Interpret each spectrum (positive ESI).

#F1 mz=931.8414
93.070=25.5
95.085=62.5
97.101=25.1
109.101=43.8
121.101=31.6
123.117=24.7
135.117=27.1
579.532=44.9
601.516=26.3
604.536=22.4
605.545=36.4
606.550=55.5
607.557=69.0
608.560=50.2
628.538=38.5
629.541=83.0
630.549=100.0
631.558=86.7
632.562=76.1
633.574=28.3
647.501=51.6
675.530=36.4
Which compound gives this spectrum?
Best ion formula, uncertain: C58H111N2O6+. This ion alone may not settle the call. Confidence 0.86. It comes off at 4290 s.
Peak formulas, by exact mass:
  m/z 633.574 C36H77N2O6+
  m/z 632.562 C40H74NO4+
  m/z 629.541 C40H71NO4+•
  m/z 608.560 C38H74NO4+
  m/z 605.545 C34H73N2O6+
  m/z 579.532 C37H71O4+
  m/z 135.117 C10H15+
  m/z 123.117 C9H15+
  m/z 121.101 C9H13+
  m/z 109.101 C8H13+
  m/z 97.101 C7H13+
  m/z 95.085 C7H11+
  m/z 93.070 C7H9+

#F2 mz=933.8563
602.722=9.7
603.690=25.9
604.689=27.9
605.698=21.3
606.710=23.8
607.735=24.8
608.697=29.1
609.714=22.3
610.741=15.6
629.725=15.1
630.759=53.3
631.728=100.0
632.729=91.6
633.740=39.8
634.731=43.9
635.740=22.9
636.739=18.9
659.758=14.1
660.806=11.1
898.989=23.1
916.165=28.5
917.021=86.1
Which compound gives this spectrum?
Best ion formula, uncertain: C58H113N2O6+. This ion alone may not settle the call. It comes off at 4327 s.

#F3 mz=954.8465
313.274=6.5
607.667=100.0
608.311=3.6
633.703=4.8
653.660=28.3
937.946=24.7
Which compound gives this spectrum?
Best ion formula, uncertain: C61H112NO6+. It comes off at 4326 s.

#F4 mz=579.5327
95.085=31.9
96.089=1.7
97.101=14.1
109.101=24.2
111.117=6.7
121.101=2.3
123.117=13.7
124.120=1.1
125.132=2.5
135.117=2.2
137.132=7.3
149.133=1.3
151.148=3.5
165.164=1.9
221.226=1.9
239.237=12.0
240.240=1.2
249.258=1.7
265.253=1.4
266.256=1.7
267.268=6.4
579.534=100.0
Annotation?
Best ion formula, uncertain: C37H71O4+. It comes off at 4287 s.
Peak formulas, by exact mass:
  m/z 579.534 C37H71O4+ (precursor)
  m/z 267.268 C18H35O+
  m/z 265.253 C18H33O+
  m/z 249.258 C18H33+
  m/z 239.237 C16H31O+
  m/z 221.226 C16H29+
  m/z 165.164 C12H21+
  m/z 151.148 C11H19+
  m/z 149.133 C11H17+
  m/z 137.132 C10H17+
  m/z 135.117 C10H15+
  m/z 125.132 C9H17+
  m/z 123.117 C9H15+
  m/z 121.101 C9H13+
  m/z 111.117 C8H15+
  m/z 109.101 C8H13+
  m/z 97.101 C7H13+
  m/z 95.085 C7H11+

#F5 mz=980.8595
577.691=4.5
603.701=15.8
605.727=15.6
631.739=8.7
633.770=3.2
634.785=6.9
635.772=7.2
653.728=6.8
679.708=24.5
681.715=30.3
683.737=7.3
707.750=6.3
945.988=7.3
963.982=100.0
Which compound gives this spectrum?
Best ion formula, uncertain: C63H114NO6+. A better scan would help confirm this. Much of the strong signal is not assigned to this ion. It comes off at 4301 s.

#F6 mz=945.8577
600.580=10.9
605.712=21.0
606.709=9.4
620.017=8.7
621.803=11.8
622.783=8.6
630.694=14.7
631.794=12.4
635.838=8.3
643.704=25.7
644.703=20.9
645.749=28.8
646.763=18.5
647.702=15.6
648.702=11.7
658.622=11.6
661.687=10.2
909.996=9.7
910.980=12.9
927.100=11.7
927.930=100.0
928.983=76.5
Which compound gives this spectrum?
Best ion formula, uncertain: C59H113N2O6+. This ion alone may not settle the call. It comes off at 4311 s.

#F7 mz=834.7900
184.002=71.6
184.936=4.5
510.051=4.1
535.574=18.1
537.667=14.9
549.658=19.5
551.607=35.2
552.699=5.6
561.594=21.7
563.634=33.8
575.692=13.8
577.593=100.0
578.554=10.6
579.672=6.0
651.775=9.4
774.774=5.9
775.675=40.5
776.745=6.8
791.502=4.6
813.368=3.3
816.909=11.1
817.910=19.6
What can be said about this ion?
Best ion formula, uncertain: C53H104NO5+. It comes off at 4332 s.

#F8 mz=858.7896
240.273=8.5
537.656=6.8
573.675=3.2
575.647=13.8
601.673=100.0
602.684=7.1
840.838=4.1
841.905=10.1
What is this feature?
Best ion formula, uncertain: C55H104NO5+. A better scan would help confirm this. It comes off at 4300 s.

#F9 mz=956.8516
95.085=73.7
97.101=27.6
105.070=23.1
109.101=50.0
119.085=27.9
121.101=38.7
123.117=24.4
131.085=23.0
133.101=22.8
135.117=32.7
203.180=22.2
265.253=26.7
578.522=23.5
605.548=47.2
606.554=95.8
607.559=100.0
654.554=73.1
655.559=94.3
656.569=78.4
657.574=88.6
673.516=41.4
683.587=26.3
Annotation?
Best ion formula, uncertain: C61H112NO6+. The selected precursor is its M+2 isotope peak. It comes off at 4298 s.

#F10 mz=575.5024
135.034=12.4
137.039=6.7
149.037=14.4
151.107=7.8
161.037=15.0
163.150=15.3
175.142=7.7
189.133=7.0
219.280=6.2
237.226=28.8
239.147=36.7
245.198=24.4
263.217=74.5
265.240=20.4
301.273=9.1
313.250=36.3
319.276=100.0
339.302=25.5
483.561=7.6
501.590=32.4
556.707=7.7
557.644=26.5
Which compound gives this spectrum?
The ion is C37H67O4+. A better scan would help confirm this. Much of the strong signal is not assigned to this ion. It comes off at 4302 s.

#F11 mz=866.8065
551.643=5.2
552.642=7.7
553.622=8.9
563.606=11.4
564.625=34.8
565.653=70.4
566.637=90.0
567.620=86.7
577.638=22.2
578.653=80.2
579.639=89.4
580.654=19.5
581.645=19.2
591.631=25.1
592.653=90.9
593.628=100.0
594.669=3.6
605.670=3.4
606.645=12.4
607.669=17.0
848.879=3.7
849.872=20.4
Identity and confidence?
Best ion formula, uncertain: C54H106NO6+. The selected precursor is its M+2 isotope peak. It comes off at 4294 s.

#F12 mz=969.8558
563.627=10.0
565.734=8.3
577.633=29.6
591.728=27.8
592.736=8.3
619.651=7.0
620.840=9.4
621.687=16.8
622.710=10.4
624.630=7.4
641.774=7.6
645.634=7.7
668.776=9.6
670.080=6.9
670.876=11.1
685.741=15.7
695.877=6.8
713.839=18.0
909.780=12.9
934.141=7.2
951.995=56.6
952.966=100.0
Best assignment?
Best ion formula, uncertain: C61H113N2O6+. This ion alone may not settle the call. It comes off at 4292 s.

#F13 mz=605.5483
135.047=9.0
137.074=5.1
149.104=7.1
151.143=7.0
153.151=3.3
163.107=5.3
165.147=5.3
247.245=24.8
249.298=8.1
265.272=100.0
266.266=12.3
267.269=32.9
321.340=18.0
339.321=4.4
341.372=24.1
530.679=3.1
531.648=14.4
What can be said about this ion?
Best ion formula, uncertain: C39H73O4+. Much of the strong signal is not assigned to this ion. It comes off at 4319 s.

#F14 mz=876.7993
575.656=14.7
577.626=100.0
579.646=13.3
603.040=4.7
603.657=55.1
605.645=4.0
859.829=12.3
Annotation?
Ion C55H106NO6+, likely [M+NH4]+ of C55H102O6; structure open. A better scan would help confirm this. Confidence 0.93. It comes off at 4348 s.
Peak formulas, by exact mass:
  m/z 579.646 C40H83O+
  m/z 577.626 C40H81O+

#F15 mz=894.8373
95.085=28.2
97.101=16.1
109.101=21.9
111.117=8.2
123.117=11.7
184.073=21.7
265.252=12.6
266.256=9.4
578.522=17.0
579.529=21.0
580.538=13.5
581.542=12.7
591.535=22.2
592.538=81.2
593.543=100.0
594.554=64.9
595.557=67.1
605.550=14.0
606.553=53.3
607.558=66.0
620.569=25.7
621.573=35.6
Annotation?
The ion is C56H110NO6+. The selected precursor is its M+2 isotope peak. It comes off at 4335 s.

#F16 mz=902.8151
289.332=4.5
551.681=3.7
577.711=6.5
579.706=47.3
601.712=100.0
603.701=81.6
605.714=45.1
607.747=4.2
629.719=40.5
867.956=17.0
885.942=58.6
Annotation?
The ion is C57H108NO6+. It comes off at 4294 s.

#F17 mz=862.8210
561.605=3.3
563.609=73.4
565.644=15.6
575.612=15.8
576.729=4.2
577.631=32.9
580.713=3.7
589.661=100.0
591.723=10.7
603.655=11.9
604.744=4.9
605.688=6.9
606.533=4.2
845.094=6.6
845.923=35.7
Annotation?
Best ion formula, uncertain: C55H108NO5+. Confidence 0.55. It comes off at 4343 s.
Peak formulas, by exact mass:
  m/z 589.661 C42H85+
  m/z 577.631 C40H81O+
  m/z 575.612 C40H79O+

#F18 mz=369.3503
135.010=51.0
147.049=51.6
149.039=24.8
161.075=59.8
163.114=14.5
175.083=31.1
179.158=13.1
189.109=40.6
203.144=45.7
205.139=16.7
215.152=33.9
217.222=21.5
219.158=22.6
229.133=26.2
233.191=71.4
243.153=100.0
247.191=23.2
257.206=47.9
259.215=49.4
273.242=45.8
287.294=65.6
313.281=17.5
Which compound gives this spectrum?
The ion is C27H45+. A better scan would help confirm this. Much of the strong signal is not assigned to this ion. It comes off at 4304 s.

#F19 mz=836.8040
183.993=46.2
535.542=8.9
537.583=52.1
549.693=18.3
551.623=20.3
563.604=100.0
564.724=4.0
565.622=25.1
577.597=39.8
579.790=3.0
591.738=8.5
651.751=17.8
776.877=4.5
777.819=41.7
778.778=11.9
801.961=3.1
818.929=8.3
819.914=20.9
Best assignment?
Best ion formula, uncertain: C53H106NO5+. It comes off at 4346 s.

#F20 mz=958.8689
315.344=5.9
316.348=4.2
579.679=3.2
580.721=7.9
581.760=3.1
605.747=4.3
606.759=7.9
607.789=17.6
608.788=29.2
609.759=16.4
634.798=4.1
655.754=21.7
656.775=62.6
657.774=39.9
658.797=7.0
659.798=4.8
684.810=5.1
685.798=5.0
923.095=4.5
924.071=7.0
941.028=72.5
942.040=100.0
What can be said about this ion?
Best ion formula, uncertain: C61H114NO6+. The selected precursor is its M+2 isotope peak. It comes off at 4338 s.

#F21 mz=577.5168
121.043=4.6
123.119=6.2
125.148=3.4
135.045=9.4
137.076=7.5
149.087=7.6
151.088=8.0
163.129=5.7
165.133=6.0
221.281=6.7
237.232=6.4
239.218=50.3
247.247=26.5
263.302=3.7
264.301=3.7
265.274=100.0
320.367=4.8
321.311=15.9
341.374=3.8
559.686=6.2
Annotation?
The ion is C37H69O4+. A better scan would help confirm this. Much of the strong signal is not assigned to this ion. It comes off at 4300 s.

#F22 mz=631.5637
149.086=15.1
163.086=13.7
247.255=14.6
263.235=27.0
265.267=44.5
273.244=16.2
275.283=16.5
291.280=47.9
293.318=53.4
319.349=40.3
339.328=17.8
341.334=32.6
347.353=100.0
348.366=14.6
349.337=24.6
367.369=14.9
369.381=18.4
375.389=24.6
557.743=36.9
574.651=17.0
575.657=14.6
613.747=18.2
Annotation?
Best ion formula, uncertain: C41H75O4+. A better scan would help confirm this. Much of the strong signal is not assigned to this ion. It comes off at 4323 s.

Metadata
Organism: Papio anubis
MS platform: LTQ Orbitrap Velos (Thermo Scientific)
Sample metadata: material: fetal cardiac tissue
Study: MetaboLights MTBLS426 - GNPS Sexual dimorphism in the fetal cardiac response to maternal nutrient restriction.
MassIVE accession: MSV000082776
